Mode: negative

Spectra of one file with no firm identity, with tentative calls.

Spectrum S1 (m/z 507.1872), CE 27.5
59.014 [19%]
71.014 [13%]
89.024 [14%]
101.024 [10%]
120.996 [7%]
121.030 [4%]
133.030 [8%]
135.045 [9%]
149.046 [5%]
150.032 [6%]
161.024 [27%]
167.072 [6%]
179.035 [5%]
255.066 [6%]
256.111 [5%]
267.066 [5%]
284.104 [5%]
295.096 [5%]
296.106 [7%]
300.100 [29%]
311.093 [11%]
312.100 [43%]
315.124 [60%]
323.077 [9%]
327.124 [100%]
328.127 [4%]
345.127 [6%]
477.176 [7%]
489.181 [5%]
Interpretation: Mass differences fit C6H12O6 to 327.124. Main product ions: 327.124 C19H19O5-, 315.124 C18H19O5-, 161.024 C9H5O3-, 59.014 C2H3O2-. Tentatively Massonianoside D, COc1cc(C2Oc3c(O)cc(CCCO)cc3C2CO)ccc1OC1OC(CO)C(O)C(O)C1O or a related isomer (C25H32O11, [M-H]-). Likely class: 2-arylbenzofuran flavonoids. Estimated probability 0.52.

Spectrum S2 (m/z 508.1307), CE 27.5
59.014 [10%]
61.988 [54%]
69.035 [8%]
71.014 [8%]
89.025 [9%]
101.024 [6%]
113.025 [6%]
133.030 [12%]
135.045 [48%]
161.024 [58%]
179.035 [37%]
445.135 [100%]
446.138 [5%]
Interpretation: Small ions: 89.025 C3H5O3-, 71.014 C3H3O2-, 59.014 C2H3O2-.

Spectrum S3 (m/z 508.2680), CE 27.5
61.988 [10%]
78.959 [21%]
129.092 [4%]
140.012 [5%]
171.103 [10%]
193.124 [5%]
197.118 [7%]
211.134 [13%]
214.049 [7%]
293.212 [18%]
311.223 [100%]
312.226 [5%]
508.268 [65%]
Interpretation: Peaks explained: 311.223 C18H31O4-, 78.959 O3P-. A weak lead: LPE 18:2;O2, C23H44NO9P, [M-H]-. Estimated probability 0.67.

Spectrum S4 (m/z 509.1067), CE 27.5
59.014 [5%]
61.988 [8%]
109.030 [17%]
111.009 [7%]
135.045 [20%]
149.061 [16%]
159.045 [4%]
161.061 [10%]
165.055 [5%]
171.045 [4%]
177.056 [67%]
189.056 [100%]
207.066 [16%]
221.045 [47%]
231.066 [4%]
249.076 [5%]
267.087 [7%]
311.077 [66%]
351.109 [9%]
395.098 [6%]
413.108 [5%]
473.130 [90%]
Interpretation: Mass differences fit HCl to 473.130. Fragments: 473.130 C20H25O13-, 311.077 C14H15O8-, 221.045 C11H9O5-, 189.056 C11H9O3-, 177.056 C10H9O3-, 135.045 C8H7O2-. C20H26ClO13-; most likely C20H26O13 as [M+Cl]-. No structure assigned. Estimated probability 0.83.

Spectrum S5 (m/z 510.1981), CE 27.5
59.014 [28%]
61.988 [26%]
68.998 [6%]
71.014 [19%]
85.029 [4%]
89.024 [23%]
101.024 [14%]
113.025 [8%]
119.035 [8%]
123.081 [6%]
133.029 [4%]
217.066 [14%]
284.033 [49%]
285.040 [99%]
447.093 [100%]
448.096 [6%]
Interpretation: Fragments: 89.024 C3H5O3-, 71.014 C3H3O2-, 59.014 C2H3O2-. Ion formula probably C24H32NO11-. Much of the strong signal is not assigned to this ion.

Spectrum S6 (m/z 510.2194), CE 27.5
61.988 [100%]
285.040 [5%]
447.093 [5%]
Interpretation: Ranked ion formulas (unconfirmed): C21H36NO13- (score 0.81, explains 64%).

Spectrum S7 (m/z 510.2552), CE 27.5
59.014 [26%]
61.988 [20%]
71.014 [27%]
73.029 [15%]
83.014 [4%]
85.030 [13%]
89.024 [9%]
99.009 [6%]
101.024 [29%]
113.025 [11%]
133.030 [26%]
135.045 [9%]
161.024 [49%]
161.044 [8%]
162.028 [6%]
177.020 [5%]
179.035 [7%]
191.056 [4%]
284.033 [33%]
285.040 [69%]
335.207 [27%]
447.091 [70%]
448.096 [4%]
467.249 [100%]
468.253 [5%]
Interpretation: Mass differences fit HNCO to 467.249. Small ions: 101.024 C4H5O3-, 71.014 C3H3O2-, 59.014 C2H3O2-.

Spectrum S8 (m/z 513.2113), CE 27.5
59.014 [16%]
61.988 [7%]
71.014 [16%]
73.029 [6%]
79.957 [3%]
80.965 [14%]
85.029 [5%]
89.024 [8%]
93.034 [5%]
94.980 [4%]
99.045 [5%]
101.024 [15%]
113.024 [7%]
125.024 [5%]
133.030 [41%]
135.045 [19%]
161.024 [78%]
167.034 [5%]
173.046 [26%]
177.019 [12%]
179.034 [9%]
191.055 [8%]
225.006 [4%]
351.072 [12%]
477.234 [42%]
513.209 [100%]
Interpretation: Mass differences fit HCl to 477.234. Small ions: 101.024 C4H5O3-, 71.014 C3H3O2-, 59.014 C2H3O2-.
